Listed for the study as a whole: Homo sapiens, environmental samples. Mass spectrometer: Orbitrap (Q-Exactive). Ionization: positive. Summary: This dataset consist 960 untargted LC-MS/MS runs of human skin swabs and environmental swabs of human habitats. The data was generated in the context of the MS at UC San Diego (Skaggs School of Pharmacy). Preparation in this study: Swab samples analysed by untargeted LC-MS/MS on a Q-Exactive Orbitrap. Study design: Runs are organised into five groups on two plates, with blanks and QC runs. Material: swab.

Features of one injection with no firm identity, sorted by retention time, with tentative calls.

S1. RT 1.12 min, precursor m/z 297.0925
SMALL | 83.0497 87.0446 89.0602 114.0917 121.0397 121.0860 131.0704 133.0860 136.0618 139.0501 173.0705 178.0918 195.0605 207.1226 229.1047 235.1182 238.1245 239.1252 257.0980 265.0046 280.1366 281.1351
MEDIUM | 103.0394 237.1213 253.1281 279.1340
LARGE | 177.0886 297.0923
Small ions: 136.0618 C5H6N5+, 114.0917 C6H12NO+, 103.0394 C4H7O3+, 89.0602 C4H9O2+, 87.0446 C4H7O2+, 83.0497 C5H7O+.

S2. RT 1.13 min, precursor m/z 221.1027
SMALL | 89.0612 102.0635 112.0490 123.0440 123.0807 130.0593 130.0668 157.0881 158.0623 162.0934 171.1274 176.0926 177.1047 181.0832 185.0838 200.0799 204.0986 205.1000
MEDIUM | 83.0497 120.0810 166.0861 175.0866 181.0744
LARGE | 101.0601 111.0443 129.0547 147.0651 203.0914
Small ions: 129.0547 C6H9O3+, 120.0810 C8H10N+, 101.0601 C5H9O2+, 83.0497 C5H7O+.

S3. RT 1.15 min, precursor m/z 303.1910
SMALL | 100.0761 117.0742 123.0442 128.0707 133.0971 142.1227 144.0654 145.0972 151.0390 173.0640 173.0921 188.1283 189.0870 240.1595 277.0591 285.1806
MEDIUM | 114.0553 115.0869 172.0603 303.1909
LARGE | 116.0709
Ion C14H27N2O5+, likely [M+H]+ of C14H26N2O5; structure open. Class: Carboxylic acids and derivatives. This scan alone may not settle the call. Confidence 0.89.
Peak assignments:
  m/z 303.1909 C14H27N2O5+ (precursor)
  m/z 189.0870 C7H13N2O4+
  m/z 172.0603 C7H10NO4+
  m/z 151.0390 C8H7O3+
  m/z 128.0707 C6H10NO2+
  m/z 116.0709 C5H10NO2+
  m/z 115.0869 C5H11N2O+
  m/z 114.0553 C5H8NO2+
Possible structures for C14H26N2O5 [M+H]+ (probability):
  9-[[(1S)-4-amino-1-carboxybutyl]amino]-9-oxononanoic acid, NCCCC(NC(=O)CCCCCCCC(=O)O)C(=O)O 23%
  none of these 77%

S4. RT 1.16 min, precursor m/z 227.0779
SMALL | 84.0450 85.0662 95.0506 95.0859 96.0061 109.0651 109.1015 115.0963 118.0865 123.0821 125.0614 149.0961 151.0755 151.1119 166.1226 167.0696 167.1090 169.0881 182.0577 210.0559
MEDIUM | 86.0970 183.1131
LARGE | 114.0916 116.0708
Best ion formula, uncertain: C11H12N2NaO2+. The call may need more than this one scan.

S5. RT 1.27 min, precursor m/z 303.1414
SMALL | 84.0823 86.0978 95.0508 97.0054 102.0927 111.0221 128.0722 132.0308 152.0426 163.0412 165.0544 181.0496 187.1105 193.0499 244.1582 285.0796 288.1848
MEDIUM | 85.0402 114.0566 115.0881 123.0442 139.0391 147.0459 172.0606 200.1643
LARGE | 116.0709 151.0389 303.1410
Small ions: 123.0442 C7H7O2+, 116.0709 C5H10NO2+, 85.0402 C3H5N2O+.

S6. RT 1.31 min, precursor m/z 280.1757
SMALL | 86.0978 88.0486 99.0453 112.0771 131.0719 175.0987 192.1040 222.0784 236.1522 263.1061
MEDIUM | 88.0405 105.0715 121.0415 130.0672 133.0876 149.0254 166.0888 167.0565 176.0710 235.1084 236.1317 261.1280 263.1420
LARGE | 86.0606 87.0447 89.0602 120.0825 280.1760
Small ions: 167.0565 C6H7N4O2+, 89.0602 C4H9O2+, 87.0447 C4H7O2+, 86.0606 C4H8NO+. Commonly read as 89.0602 (polyethylene glycol unit), though other structures fit.

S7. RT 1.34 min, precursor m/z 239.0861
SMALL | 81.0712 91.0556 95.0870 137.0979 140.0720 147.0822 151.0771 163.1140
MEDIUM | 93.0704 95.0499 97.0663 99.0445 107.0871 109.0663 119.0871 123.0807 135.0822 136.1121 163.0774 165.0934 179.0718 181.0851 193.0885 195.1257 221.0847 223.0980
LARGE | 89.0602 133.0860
Small ions: 136.1121 C9H14N+, 123.0807 C8H11O+, 99.0445 C5H7O2+, 95.0499 C6H7O+, 93.0704 C7H9+.

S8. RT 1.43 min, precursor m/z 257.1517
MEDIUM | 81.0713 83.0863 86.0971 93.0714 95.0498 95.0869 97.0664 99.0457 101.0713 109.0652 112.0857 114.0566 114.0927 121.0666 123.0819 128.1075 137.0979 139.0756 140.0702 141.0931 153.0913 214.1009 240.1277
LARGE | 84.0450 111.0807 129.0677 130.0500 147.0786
Small ions: 130.0500 C5H8NO3+, 128.1075 C7H14NO+, 111.0807 C7H11O+, 109.0652 C7H9O+, 101.0713 C4H9N2O+, 95.0498 C6H7O+, 86.0971 C5H12N+, 84.0450 C4H6NO+, 83.0863 C6H11+. Commonly read as 86.0971 (leucine or isoleucine immonium), 84.0450 (glutamate or glutamine fragment), though other structures fit.

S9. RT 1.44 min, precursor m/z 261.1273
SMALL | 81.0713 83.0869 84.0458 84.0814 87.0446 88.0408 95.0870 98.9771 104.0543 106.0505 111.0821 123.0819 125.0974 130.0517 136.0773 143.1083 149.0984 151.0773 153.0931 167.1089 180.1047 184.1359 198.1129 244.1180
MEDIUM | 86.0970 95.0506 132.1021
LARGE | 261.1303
Small ions: 132.1021 C6H14NO2+, 106.0505 C3H8NO3+, 87.0446 C4H7O2+, 86.0970 C5H12N+, 84.0814 C5H10N+. Commonly read as 86.0970 (leucine or isoleucine immonium), 84.0814 (lysine or pipecolate immonium), though other structures fit.

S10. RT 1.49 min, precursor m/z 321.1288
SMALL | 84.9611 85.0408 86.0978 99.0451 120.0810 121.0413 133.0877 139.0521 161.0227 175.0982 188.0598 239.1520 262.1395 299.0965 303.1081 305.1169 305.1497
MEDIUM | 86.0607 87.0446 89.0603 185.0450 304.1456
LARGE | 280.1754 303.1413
Small ions: 120.0810 C8H10N+, 89.0603 C4H9O2+, 87.0446 C4H7O2+, 86.0607 C4H8NO+.

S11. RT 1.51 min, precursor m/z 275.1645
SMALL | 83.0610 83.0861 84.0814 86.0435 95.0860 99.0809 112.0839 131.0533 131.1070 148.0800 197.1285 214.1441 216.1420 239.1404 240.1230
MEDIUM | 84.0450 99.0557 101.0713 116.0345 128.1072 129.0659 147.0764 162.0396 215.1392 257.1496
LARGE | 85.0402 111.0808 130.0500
Small ions: 128.1072 C7H14NO+, 111.0808 C7H11O+, 101.0713 C4H9N2O+, 99.0557 C4H7N2O+, 85.0402 C3H5N2O+, 84.0450 C4H6NO+, 83.0861 C6H11+.

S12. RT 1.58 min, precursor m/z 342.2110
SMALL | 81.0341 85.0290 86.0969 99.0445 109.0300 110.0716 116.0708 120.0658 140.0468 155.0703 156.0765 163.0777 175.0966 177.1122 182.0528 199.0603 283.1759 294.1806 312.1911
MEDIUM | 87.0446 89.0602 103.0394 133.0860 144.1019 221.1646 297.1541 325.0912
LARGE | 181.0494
Best ion formula, uncertain: C14H32NO8+. Confidence 0.67.
Peak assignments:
  m/z 297.1541 C12H25O8+ (C2H7N lost)
  m/z 283.1759 C12H27O7+ (C2H5NO lost)
  m/z 181.0494 C9H9O4+
  m/z 177.1122 C8H17O4+
  m/z 155.0703 C8H11O3+
  m/z 133.0860 C6H13O3+
  m/z 103.0394 C4H7O3+
  m/z 89.0602 C4H9O2+
  m/z 87.0446 C4H7O2+
  m/z 85.0290 C4H5O2+
  m/z 81.0341 C5H5O+

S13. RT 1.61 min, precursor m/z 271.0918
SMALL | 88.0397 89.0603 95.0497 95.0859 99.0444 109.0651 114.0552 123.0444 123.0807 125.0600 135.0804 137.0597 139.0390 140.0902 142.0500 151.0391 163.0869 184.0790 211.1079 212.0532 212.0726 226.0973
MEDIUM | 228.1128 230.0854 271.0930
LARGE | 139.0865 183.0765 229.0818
Best ion formula, uncertain: C11H15N2O6+. This scan alone may not settle the call. Confidence 0.78.
Peak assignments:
  m/z 271.0930 C11H15N2O6+ (precursor)
  m/z 229.0818 C9H13N2O5+ (C2H2O lost)
  m/z 183.0765 C8H11N2O3+ (C3H4O3 lost)
  m/z 142.0500 C6H8NO3+
  m/z 139.0865 C7H11N2O+
  m/z 139.0390 C7H7O3+
  m/z 137.0597 C8H9O2+
  m/z 125.0600 C7H9O2+
  m/z 114.0552 C5H8NO2+
  m/z 99.0444 C5H7O2+
  m/z 95.0497 C6H7O+
  m/z 89.0603 C4H9O2+
  m/z 88.0397 C3H6NO2+

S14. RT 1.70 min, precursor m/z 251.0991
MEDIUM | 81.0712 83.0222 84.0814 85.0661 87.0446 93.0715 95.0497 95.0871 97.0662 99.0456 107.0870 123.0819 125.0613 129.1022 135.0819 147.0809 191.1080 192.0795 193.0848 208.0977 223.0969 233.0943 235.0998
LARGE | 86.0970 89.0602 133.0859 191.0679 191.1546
Small ions: 133.0859 C6H13O3+, 129.1022 C6H13N2O+, 95.0497 C6H7O+, 89.0602 C4H9O2+, 87.0446 C4H7O2+, 86.0970 C5H12N+, 84.0814 C5H10N+. Commonly read as 133.0859 (polyethylene glycol unit), 89.0602 (polyethylene glycol unit), 86.0970 (leucine or isoleucine immonium), though other structures fit.

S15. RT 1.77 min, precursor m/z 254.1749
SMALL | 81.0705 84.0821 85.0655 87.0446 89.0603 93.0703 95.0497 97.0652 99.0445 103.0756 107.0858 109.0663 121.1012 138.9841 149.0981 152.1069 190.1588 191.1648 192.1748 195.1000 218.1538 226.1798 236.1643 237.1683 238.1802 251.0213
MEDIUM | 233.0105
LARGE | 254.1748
Ion C14H24NO3+, likely [M+H]+ of C14H23NO3; structure open.

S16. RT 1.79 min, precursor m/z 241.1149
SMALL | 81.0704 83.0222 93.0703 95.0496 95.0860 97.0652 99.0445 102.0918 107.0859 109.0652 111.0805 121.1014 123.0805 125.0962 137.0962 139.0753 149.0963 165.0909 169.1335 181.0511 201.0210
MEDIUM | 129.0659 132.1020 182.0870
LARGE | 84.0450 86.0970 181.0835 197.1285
Small ions: 132.1020 C6H14NO2+, 129.0659 C5H9N2O2+, 99.0445 C5H7O2+, 86.0970 C5H12N+, 84.0450 C4H6NO+. Commonly read as 86.0970 (leucine or isoleucine immonium), 84.0450 (glutamate or glutamine fragment), though other structures fit.

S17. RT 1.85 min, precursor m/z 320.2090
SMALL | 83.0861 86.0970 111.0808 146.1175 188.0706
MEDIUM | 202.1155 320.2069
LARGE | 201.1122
Small ions: 86.0970 C5H12N+, 83.0861 C6H11+.

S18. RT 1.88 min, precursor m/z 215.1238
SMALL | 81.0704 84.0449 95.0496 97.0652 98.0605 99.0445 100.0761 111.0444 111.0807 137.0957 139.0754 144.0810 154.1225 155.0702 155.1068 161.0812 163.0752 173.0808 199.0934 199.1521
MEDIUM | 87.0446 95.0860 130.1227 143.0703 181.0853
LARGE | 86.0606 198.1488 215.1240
No confident match or formula.

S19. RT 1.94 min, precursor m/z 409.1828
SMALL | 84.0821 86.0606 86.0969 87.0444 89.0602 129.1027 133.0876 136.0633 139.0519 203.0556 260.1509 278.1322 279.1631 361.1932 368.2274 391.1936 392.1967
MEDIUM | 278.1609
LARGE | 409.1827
Small ions: 89.0602 C4H9O2+, 87.0444 C4H7O2+, 86.0969 C5H12N+, 86.0606 C4H8NO+.
